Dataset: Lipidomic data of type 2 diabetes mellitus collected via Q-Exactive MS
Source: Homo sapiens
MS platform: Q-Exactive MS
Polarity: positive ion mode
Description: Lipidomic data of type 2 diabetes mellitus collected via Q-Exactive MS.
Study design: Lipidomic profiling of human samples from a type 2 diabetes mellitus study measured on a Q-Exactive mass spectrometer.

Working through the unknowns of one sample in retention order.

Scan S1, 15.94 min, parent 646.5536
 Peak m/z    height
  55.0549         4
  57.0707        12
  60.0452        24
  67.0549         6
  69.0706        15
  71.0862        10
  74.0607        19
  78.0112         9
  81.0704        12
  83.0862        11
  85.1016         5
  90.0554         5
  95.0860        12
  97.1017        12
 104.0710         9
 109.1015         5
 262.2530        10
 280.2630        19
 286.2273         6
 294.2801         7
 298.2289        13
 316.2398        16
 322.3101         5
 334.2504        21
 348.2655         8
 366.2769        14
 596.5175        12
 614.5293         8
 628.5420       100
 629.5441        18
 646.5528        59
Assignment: Fragments with one fitting formula: 97.1017 C7H13+, 95.0860 C7H11+, 81.0704 C6H9+, 74.0607 C3H8NO+, 69.0706 C5H9+.

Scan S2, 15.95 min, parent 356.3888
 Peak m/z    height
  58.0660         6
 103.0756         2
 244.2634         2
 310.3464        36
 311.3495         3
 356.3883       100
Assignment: C23H50NO+; most likely C23H49NO as [M+H]+. No structure assigned.

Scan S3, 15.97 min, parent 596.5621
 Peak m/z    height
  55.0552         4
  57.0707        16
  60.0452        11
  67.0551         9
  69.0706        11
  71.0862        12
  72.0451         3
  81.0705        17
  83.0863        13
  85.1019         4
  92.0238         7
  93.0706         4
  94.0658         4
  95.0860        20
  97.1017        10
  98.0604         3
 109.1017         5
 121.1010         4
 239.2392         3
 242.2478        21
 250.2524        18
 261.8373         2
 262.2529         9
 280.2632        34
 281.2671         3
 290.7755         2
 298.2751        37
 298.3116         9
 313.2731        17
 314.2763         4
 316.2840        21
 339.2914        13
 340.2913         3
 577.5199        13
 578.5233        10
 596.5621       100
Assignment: Assigned ions: 298.2751 C18H36NO2+, 242.2478 C15H32NO+, 95.0860 C7H11+, 83.0863 C6H11+, 81.0705 C6H9+, 57.0707 C4H9+. Ion formula probably C37H74NO4+. (p = 0.76)
